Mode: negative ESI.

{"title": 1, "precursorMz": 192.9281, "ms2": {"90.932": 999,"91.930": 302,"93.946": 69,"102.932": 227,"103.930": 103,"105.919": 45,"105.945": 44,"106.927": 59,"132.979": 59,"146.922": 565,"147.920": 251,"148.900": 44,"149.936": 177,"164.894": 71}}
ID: Reads as inorganic or metal-containing ion. Confidence 0.80. Elutes at 902 s. CE 21.5.

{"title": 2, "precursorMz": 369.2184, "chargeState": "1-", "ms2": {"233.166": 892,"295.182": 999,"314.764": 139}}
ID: Tentative composition C22H29N2O3-. Confidence 0.58. Elutes at 903 s. CE 21.5.

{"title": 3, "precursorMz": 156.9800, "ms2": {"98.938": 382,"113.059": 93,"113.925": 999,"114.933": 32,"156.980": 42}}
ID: Reads as inorganic or metal-containing ion. Confidence 0.80. Elutes at 903 s. CE 21.5.

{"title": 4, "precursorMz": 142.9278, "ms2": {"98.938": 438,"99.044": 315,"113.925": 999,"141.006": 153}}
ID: Reads as inorganic or metal-containing ion. Confidence 0.80. The spectrum may be mixed. Elutes at 903 s. CE 21.5.

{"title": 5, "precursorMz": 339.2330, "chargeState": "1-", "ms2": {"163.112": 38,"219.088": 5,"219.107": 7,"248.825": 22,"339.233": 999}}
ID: Likely 2,2`-Methylenebis(6-tert-butyl-p-cresol), Cc1cc(Cc2cc(C)cc(C(C)(C)C)c2O)c(O)c(C(C)(C)C)c1 (C23H32O2, [M-H]-). Elutes at 906 s. CE 21.5.

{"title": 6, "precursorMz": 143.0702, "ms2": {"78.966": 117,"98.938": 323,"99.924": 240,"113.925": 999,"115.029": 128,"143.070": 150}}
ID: Reads as inorganic or metal-containing ion. This scan alone may not settle the call. Confidence 0.78. The spectrum may be mixed. Elutes at 907 s. CE 21.5.

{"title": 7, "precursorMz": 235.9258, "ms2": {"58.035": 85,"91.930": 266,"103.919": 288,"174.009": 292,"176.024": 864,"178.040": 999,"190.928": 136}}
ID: Reads as inorganic or metal-containing ion. This scan alone may not settle the call. Confidence 0.78. Elutes at 908 s. CE 21.5.

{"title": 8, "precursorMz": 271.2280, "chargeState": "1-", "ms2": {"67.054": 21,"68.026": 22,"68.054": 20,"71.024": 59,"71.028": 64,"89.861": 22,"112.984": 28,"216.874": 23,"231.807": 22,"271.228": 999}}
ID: Tentative composition C16H31O3-. This scan alone may not settle the call. Elutes at 908 s. CE 21.5.

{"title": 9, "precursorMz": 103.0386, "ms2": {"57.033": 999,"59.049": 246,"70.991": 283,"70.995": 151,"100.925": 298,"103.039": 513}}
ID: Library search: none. No confident formula. Neutral losses: CO2 to 59.049, CH2O2 to 57.033. Elutes at 910 s. CE 21.5.

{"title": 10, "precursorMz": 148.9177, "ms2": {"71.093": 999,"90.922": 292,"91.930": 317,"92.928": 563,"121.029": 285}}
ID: Reads as inorganic or metal-containing ion. This scan alone may not settle the call. Confidence 0.78. Elutes at 910 s. CE 21.5.

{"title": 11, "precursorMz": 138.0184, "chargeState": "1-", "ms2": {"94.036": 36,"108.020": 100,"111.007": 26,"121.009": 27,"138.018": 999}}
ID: Reads as inorganic or metal-containing ion. This scan alone may not settle the call. Confidence 0.78. Elutes at 912 s. CE 21.5.

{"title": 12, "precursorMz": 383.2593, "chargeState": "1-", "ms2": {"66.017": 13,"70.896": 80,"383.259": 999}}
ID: The ion is C25H35O3-. This scan alone may not settle the call. Elutes at 913 s. CE 21.5.

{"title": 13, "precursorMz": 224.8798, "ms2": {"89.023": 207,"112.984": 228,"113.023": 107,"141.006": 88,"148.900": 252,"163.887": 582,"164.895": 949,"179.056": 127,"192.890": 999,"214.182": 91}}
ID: Reads as inorganic or metal-containing ion. Confidence 0.80. Elutes at 913 s. CE 21.5.

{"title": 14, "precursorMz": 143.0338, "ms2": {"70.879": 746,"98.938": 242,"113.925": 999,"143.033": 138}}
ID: Reads as inorganic or metal-containing ion. This scan alone may not settle the call. Confidence 0.78. The spectrum may be mixed. Elutes at 913 s. CE 21.5.

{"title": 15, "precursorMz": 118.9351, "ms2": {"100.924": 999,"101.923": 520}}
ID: Reads as inorganic or metal-containing ion. This scan alone may not settle the call. Confidence 0.78. The spectrum may be mixed. Elutes at 913 s. CE 21.5.

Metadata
Sample origin: Solanum lycopersicum
Instrument: Thermo Q Exactive Plus Orbitrap
Run details: method: C30 reversed phase, negative mode; extract: isopropanol/chloroform/methanol lipid extraction; material: roots; treatment: hypoxia (48 h waterlogging); strain: Moneymaker; chromatography: Reversed phase; Thermo Accucore C30 (150 x 2.1mm,2.6um)
Project: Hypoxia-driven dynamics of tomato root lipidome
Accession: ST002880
